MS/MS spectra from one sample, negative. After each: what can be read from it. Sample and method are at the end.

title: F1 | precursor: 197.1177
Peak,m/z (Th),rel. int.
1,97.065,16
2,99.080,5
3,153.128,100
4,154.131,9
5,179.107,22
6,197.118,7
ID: Neutral losses: H2O to 179.107, CO2 to 153.128. Collision energy 27.5.

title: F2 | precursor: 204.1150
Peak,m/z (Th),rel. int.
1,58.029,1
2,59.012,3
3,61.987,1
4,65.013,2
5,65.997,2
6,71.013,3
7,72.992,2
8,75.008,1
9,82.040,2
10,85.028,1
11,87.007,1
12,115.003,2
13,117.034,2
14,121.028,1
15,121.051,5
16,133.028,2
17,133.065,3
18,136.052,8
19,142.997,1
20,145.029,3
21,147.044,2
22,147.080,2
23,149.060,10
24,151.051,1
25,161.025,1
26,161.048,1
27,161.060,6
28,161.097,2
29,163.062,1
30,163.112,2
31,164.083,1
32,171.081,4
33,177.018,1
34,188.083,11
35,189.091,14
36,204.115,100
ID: Neutral losses: C5H8 to 136.052. Collision energy 27.5.

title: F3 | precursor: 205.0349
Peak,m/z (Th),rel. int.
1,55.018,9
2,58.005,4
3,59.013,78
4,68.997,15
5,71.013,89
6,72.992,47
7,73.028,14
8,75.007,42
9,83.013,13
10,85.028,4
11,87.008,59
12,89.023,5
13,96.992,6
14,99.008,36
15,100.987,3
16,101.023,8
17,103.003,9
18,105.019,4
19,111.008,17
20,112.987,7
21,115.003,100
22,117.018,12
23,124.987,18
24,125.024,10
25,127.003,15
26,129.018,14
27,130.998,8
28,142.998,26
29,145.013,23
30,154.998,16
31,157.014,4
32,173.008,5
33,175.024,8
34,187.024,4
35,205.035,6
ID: Neutral losses: C2H4O2 to 145.013, C5H8O4 to 72.992. Best ion formula, uncertain: C7H9O7-. The call may need more than this one scan. Collision energy 27.5.

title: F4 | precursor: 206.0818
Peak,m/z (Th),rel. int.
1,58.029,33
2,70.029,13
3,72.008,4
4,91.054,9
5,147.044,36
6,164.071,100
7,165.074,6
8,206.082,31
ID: Neutral losses: C2H2O to 164.071. Best ion formula, uncertain: C11H12NO3-. The call may need more than this one scan. Confidence 0.73. Collision energy 27.5.

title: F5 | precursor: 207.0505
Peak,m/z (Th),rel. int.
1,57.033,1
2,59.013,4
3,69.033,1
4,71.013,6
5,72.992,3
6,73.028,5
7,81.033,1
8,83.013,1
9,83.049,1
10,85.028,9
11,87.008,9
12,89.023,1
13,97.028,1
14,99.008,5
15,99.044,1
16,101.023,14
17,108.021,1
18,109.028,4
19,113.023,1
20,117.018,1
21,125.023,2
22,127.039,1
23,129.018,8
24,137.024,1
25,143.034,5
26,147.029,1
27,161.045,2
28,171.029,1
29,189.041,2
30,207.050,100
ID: Neutral losses: H2O to 189.041, CH2O2 to 161.045, CH2O2 + H2O to 143.034. Best ion formula, uncertain: C7H11O7-. The call may need more than this one scan. Collision energy 27.5.

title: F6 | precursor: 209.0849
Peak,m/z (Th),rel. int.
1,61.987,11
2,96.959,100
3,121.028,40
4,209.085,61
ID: Likely inorganic or metal-containing ion. Confidence 0.80. Collision energy 27.5.

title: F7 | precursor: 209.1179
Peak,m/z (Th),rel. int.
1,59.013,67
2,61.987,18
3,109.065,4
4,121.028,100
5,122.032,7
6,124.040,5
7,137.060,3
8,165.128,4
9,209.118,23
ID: Best ion formula, uncertain: C12H17O3-. The call may need more than this one scan. Collision energy 27.5.

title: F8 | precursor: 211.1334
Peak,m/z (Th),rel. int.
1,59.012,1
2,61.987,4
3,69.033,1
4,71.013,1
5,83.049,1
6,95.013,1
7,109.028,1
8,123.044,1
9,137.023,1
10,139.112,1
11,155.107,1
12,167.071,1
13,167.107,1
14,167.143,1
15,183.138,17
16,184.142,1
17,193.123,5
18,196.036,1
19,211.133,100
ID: Neutral losses: H2O to 193.123, CO to 183.138. Best ion formula, uncertain: C12H19O3-. The call may need more than this one scan. Confidence 0.76. Collision energy 27.5.

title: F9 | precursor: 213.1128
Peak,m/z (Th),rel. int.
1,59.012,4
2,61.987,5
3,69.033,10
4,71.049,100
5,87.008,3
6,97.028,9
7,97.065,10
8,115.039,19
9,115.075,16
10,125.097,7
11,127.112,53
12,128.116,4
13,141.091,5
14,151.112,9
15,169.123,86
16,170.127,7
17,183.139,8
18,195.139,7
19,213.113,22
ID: Neutral losses: CO2 to 169.123, C3H2O3 to 127.112. Collision energy 27.5.

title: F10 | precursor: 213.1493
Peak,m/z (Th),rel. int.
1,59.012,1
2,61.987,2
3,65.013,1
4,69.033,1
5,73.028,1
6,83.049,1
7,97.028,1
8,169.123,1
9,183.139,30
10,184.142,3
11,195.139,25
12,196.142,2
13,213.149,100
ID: Neutral losses: H2O to 195.139, CH2O to 183.139. Tentative formulas, best first: C12H21O3- 0.92. If C12H21O3-: fragment formulas: 195.139 C12H19O2-, 183.139 C11H19O2-, 169.123 C10H17O2-. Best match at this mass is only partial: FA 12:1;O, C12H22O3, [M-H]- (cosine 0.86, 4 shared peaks). Collision energy 27.5.

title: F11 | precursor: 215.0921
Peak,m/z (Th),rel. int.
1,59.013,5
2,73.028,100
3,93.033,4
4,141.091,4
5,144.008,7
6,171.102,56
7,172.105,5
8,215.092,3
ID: Neutral losses: CO2 to 171.102. Best ion formula, uncertain: C10H15O5-. The call may need more than this one scan. Collision energy 27.5.

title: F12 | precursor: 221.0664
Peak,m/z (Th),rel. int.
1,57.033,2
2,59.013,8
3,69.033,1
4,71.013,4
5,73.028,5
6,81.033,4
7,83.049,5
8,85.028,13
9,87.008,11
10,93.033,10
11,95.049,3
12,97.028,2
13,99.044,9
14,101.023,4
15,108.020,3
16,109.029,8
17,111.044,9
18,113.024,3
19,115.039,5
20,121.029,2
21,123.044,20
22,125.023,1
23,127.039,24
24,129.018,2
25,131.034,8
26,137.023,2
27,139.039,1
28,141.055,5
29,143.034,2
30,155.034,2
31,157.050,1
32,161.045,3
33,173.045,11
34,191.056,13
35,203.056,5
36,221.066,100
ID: Neutral losses: H2O to 203.056, CH2O to 191.056, C2H4O2 to 161.045. Best ion formula, uncertain: C8H13O7-. The call may need more than this one scan. Collision energy 27.5.

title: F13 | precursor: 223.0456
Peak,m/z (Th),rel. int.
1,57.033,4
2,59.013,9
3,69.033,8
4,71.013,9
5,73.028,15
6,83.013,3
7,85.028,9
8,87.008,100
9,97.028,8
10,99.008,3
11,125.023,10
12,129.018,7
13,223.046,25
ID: Ion formula C7H11O8-; adduct and structure open. Collision energy 27.5.

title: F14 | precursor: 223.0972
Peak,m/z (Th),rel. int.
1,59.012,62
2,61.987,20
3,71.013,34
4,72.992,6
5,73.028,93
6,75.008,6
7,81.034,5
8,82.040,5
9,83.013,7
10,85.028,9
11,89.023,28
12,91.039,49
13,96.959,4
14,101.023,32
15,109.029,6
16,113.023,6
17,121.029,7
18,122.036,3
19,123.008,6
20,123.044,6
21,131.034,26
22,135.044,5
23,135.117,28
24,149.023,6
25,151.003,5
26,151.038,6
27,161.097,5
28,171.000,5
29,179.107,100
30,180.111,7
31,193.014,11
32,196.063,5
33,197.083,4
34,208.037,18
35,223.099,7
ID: Neutral losses: CO2 to 179.107. Peaks explained: 179.107 C11H15O2-, 135.117 C10H15-, 131.034 C5H7O4-, 123.044 C7H7O2-, 121.029 C7H5O2-, 109.029 C6H5O2-. Ion formula C12H15O4-; adduct and structure open. Collision energy 27.5.

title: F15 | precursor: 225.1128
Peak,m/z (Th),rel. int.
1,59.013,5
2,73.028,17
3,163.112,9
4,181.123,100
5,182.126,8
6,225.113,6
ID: Neutral losses: CO2 to 181.123. Best ion formula, uncertain: C12H17O4-. The call may need more than this one scan. Confidence 0.74. Collision energy 27.5.

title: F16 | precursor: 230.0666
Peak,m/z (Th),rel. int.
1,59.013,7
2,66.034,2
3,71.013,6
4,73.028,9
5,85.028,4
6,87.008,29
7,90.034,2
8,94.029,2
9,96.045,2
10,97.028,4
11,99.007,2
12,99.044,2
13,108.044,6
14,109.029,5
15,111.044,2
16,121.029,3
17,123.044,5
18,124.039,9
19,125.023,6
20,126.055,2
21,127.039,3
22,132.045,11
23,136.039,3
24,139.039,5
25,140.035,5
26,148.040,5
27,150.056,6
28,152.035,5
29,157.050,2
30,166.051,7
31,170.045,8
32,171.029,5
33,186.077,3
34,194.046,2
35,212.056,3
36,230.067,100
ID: Neutral losses: CO2 to 186.077, C2H4O2 to 170.045, CH2O2 + H2O to 166.051. Collision energy 27.5.

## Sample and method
Study organism: Kadsura longipedunculata
Acquired on: Q Exactive
Title: Reference metabolome of Kadsura longipedunculata, several tissues, redundant spectra removed
